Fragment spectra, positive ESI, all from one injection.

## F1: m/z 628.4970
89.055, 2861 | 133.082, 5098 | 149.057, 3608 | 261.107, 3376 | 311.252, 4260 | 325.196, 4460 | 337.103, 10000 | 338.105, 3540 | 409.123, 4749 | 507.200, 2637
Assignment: Best ion formula, uncertain: C32H70NO10+. This spectrum alone may not be enough to confirm it. Some main peaks are unassigned, so the spectrum may be mixed. Observed at 7.9 min.

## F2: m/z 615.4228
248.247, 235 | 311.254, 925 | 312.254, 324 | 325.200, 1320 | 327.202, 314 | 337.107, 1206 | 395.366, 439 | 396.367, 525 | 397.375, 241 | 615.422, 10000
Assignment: Best ion formula, uncertain: C35H60NaO7+. A better scan would help confirm this. Observed at 8.0 min.

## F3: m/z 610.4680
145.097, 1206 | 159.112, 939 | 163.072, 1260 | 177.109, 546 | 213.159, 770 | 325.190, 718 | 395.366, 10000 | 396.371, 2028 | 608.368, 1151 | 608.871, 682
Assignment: Best ion formula, uncertain: C35H64NO7+. A better scan would help confirm this. Some main peaks are unassigned, so the spectrum may be mixed. Observed at 8.0 min.

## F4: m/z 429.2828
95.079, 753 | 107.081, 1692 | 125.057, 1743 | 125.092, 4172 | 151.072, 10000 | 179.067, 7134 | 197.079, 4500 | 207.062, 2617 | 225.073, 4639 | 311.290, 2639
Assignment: Best ion formula, uncertain: C23H41O7+. Another ion of the same compound would help confirm this. Some main peaks are unassigned, so the spectrum may be mixed. Observed at 8.1 min.

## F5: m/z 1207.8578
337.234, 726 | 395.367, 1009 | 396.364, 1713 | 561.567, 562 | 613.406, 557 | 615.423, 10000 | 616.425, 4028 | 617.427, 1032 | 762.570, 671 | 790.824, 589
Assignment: Best ion formula, uncertain: C70H120NaO14+. Another ion of the same compound would help confirm this. Some main peaks are unassigned, so the spectrum may be mixed. Observed at 8.2 min.

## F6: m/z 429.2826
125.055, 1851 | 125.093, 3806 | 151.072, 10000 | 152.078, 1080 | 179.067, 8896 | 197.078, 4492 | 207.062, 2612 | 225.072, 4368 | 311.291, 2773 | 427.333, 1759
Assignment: Best ion formula, uncertain: C23H41O7+. Another ion of the same compound would help confirm this. Some main peaks are unassigned, so the spectrum may be mixed. Observed at 8.2 min.

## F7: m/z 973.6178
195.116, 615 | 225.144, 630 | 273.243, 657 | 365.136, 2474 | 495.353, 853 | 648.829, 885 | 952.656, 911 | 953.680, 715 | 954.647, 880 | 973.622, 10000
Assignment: No formula scored well. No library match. Observed at 8.2 min.

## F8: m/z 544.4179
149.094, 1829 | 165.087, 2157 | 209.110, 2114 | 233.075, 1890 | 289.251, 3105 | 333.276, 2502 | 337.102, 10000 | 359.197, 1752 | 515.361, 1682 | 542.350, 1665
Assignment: Best ion formula, uncertain: C30H58NO7+. A better scan would help confirm this. Some main peaks are unassigned, so the spectrum may be mixed. Observed at 8.3 min.

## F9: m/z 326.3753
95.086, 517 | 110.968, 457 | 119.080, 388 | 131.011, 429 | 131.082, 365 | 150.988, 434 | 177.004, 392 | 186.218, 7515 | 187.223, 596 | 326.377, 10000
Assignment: Best ion formula, uncertain: C22H48N+. A better scan would help confirm this. Observed at 8.3 min.

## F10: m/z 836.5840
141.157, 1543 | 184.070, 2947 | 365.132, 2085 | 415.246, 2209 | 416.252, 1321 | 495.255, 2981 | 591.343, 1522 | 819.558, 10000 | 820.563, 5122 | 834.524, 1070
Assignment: Losses from the precursor: NH3 to 819.558. No formula scored well. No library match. Observed at 8.3 min.

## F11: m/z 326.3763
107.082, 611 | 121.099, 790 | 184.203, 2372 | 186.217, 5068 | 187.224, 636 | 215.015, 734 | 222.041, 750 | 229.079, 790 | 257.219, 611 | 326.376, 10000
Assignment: Best ion formula, uncertain: C22H48N+. Observed at 8.3 min.

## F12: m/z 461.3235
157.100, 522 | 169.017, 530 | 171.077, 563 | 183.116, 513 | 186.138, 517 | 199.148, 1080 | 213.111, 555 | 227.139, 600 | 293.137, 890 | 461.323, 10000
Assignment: Best ion formula, uncertain: C28H45O5+. A better scan would help confirm this. Observed at 8.4 min.

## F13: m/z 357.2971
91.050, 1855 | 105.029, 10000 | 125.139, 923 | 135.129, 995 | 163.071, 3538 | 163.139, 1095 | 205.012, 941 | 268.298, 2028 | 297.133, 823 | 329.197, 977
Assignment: Best ion formula, uncertain: C21H41O4+. A better scan would help confirm this. Some main peaks are unassigned, so the spectrum may be mixed. Observed at 8.4 min.

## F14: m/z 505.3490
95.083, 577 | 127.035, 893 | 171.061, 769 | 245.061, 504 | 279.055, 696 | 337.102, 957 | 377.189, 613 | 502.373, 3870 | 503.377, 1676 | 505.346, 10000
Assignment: No formula scored well. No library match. Observed at 8.4 min.

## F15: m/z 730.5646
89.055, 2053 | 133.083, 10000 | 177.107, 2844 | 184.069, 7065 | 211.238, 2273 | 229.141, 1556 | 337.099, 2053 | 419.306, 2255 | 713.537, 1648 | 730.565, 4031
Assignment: Best ion formula, uncertain: C37H80NO12+. A better scan would help confirm this. Some main peaks are unassigned, so the spectrum may be mixed. Observed at 8.6 min.

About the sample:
Sample origin: Homo sapiens
Acquired on: maXis
Study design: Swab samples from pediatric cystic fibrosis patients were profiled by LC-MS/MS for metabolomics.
Method: maXis LC-MS/MS
Clinical group: pediatric cystic fibrosis
Project: Pediatric CF samples
MassIVE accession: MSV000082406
